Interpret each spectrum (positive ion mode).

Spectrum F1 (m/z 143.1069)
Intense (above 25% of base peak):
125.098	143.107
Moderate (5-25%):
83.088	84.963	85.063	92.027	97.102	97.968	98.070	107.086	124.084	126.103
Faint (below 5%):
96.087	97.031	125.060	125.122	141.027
Ion formula C8H15O2+; adduct and structure open. This scan alone may not settle the call. Elutes at 1.3 min.

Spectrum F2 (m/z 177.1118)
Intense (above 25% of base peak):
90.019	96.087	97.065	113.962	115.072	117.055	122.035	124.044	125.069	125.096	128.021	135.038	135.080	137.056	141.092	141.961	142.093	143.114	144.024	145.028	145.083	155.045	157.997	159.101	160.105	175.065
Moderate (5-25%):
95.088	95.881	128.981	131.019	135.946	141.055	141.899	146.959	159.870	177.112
Tentative composition C8H17O4+. Some main peaks are unassigned, so the spectrum may be mixed. Elutes at 1.2 min.

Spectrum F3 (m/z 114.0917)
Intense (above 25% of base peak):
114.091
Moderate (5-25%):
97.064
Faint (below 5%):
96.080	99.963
Ion formula C6H12NO+; adduct and structure open. This scan alone may not settle the call. (p = 0.97). Elutes at 1.3 min.
Assigned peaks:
  97.064 C6H9O+ (NH3 lost)
  114.091 C6H12NO+ precursor

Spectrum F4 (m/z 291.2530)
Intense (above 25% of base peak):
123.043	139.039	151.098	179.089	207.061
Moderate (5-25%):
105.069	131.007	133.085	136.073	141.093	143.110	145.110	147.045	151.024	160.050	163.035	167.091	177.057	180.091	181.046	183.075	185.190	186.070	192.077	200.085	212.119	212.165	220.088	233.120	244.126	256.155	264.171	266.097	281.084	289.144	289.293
Not annotated. Elutes at 1.3 min.

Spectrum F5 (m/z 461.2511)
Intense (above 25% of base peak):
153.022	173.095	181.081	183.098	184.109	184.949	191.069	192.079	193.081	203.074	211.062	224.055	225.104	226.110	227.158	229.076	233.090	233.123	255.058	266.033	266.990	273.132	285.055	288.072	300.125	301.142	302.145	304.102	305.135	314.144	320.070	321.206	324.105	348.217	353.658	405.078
Tentative composition C24H38NaO7+. This scan alone may not settle the call. Some main peaks are unassigned, so the spectrum may be mixed. Elutes at 1.3 min.

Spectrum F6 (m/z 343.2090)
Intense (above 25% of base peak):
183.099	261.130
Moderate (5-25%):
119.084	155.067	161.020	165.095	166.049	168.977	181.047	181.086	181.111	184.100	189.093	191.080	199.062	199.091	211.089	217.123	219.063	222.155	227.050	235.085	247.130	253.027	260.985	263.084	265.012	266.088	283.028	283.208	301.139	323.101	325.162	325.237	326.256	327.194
Tentative composition C16H32NaO6+. This scan alone may not settle the call. Elutes at 1.3 min.

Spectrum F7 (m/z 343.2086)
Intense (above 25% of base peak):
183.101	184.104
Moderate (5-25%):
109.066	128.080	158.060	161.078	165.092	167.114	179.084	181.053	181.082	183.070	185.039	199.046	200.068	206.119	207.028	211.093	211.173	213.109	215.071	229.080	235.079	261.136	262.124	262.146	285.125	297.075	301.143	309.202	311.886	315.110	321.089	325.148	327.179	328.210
Tentative composition C16H32NaO6+. This scan alone may not settle the call. Some main peaks are unassigned, so the spectrum may be mixed. Elutes at 1.2 min.

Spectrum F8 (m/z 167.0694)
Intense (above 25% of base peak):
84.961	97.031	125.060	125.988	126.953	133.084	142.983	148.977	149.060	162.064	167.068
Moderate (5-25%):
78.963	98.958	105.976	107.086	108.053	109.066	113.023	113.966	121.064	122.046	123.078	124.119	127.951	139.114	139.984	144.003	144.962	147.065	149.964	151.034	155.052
Precursor loses H2O to 149.060, CH2O2 to 121.064. Small ions: 125.060 C7H9O2+, 113.023 C5H5O3+, 107.086 C8H11+. Elutes at 1.3 min.

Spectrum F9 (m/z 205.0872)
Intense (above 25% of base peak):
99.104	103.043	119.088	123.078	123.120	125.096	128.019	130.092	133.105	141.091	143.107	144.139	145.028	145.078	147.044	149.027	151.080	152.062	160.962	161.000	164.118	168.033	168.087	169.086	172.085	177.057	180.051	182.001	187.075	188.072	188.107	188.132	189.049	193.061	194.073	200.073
Tentative composition C12H13O3+. The call may need more than this one scan. Some main peaks are unassigned, so the spectrum may be mixed. Elutes at 1.2 min.

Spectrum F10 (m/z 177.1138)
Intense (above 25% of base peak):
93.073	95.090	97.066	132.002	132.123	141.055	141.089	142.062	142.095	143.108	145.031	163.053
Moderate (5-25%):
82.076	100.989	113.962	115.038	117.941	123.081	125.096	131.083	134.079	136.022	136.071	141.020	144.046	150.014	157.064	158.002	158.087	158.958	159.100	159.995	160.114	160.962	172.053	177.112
No confident match or formula. Elutes at 1.2 min.

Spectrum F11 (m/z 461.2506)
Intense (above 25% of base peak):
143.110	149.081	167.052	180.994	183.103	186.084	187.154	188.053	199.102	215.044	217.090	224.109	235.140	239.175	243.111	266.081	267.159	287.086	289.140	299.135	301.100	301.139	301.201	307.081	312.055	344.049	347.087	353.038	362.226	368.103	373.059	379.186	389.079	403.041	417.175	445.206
Tentative composition C24H38NaO7+. This scan alone may not settle the call. Some main peaks are unassigned, so the spectrum may be mixed. Elutes at 1.2 min.

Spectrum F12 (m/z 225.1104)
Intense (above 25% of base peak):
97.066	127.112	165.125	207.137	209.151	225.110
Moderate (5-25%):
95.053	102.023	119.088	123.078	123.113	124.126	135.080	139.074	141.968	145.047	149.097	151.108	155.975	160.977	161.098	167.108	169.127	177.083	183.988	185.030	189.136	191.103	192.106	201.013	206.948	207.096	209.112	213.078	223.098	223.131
Tentative composition C10H18NaO4+. The call may need more than this one scan. Some main peaks are unassigned, so the spectrum may be mixed. Elutes at 1.2 min.

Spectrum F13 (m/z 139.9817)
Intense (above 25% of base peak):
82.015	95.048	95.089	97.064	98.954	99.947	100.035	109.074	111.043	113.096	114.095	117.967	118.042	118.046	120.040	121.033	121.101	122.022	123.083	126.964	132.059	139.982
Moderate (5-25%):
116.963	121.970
Precursor loses H2O to 121.970. Elutes at 1.2 min.

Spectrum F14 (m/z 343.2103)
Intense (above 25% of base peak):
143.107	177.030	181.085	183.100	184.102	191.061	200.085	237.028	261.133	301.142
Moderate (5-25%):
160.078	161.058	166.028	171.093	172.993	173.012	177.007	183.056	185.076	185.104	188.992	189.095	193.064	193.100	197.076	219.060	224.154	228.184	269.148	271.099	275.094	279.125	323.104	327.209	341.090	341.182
Tentative composition C16H32NaO6+. This scan alone may not settle the call. Some main peaks are unassigned, so the spectrum may be mixed. Elutes at 1.2 min.

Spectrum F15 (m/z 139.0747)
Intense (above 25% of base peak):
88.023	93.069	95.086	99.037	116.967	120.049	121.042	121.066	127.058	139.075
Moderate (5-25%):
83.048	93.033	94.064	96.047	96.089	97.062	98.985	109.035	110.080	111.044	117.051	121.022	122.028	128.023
Tentative composition C8H11O2+. This scan alone may not settle the call. Some main peaks are unassigned, so the spectrum may be mixed. Elutes at 1.3 min.

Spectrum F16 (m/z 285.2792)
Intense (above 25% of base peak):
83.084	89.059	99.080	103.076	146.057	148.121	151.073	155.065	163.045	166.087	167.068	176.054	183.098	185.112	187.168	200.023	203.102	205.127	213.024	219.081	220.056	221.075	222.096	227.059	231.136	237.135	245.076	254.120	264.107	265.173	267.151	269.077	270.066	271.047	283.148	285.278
Tentative composition C18H37O2+. Some main peaks are unassigned, so the spectrum may be mixed. Elutes at 1.2 min.

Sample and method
Listed for the study as a whole: Homo sapiens, environmental samples
Instrument: maXis
Preparation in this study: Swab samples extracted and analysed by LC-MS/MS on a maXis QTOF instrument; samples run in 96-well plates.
Material: house wall surface
Study: Amazon skin and environmental samples
Keywords: Amazon, skin, environment
Repository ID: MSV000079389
